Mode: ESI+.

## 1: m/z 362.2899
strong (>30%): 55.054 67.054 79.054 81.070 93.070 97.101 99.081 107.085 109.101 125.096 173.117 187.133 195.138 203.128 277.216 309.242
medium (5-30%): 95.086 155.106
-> C19H40NO5+; most likely C19H36O5 as [M+NH4]+. No structure assigned. Class: Fatty Acyls. Estimated probability 0.99. Observed at 6.2 min.

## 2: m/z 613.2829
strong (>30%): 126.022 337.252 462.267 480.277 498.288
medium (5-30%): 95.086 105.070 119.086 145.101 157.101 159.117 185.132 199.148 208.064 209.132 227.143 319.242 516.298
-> Ion formula C26H49N2O10S2+; adduct and structure open. Class: Steroids and steroid derivatives. Estimated probability 0.97. Observed at 6.2 min.

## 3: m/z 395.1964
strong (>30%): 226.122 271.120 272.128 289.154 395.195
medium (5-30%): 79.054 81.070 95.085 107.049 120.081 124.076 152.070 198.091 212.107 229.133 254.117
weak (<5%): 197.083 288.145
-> Ion formula probably C23H27N2O4+. Estimated probability 0.69. Observed at 6.3 min.

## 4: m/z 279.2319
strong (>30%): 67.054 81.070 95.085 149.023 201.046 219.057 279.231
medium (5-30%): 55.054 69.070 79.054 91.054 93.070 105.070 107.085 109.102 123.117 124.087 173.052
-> Ion formula C18H31O2+; adduct and structure open. Class: Fatty Acyls. Estimated probability 0.99. Observed at 6.3 min.

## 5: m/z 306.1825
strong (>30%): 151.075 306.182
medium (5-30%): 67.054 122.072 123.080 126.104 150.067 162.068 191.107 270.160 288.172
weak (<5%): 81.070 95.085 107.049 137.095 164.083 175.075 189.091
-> Mass differences fit H2O to 288.172. Small ions: 123.080 C8H11O+, 67.054 C5H7+. Candidate ion formulas, none certain: C14H29NO4P+ 0.10. Observed at 6.3 min.

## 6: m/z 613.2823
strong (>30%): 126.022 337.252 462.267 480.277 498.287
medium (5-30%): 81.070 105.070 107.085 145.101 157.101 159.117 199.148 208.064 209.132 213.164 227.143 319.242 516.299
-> Ion formula C26H49N2O10S2+; adduct and structure open. Class: Steroids and steroid derivatives. Estimated probability 0.97. Observed at 6.3 min.

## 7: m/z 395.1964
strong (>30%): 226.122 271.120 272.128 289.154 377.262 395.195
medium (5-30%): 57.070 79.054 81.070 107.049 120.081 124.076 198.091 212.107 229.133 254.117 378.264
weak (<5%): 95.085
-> C23H27N2O4+; most likely C23H26N2O4 as [M+H]+. No structure assigned. This scan alone may not settle the call. Estimated probability 0.83. Observed at 6.3 min.

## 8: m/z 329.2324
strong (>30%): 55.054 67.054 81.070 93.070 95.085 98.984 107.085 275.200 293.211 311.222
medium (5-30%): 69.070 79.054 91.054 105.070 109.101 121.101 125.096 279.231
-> Mass differences fit H2O to 311.222, 2 H2O to 293.211, 3 H2O to 275.200. Ion formula C18H33O5+; adduct and structure open. Estimated probability 1.00. Observed at 6.3 min.

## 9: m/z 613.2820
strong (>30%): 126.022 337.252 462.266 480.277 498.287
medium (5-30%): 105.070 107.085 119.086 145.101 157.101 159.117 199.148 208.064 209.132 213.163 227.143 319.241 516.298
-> Ion formula C26H49N2O10S2+; adduct and structure open. Class: Steroids and steroid derivatives. Estimated probability 0.97. Observed at 6.4 min.

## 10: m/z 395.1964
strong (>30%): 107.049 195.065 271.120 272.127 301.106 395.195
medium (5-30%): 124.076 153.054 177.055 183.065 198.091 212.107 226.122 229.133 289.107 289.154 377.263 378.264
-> C23H27N2O4+; most likely C23H26N2O4 as [M+H]+. No structure assigned. This scan alone may not settle the call. Estimated probability 0.73. Observed at 6.4 min.

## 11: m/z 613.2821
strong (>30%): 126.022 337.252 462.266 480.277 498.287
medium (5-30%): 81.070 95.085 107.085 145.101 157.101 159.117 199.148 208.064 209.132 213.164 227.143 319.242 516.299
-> Ion formula C26H49N2O10S2+; adduct and structure open. Class: Steroids and steroid derivatives. Estimated probability 0.97. Observed at 6.4 min.

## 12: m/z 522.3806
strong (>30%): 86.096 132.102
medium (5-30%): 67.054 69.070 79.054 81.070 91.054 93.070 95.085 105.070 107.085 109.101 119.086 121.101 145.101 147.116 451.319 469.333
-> Ion formula probably C30H52NO6+. This scan alone may not settle the call. Estimated probability 0.79. Observed at 6.4 min.

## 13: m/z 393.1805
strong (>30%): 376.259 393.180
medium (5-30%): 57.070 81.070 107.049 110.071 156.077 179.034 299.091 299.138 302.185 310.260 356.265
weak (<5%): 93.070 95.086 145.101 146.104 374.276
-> Small ions: 156.077 C6H10N3O2+, 110.071 C5H8N3+, 57.070 C4H9+. Commonly read as 110.071 (histidine immonium), though other structures fit. Observed at 6.4 min.

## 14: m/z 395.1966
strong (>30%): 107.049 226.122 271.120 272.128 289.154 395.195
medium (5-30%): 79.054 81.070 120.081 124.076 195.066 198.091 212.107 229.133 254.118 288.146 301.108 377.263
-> Ion formula probably C23H27N2O4+. Estimated probability 0.69. Observed at 6.4 min.

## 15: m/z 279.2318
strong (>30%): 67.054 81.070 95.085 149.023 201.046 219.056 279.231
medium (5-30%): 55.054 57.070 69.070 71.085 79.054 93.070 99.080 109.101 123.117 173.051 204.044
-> Ion formula C18H31O2+; adduct and structure open. Class: Fatty Acyls. Estimated probability 0.99. Observed at 6.5 min.

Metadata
Source: Mus musculus
Instrument: Q Exactive
Project: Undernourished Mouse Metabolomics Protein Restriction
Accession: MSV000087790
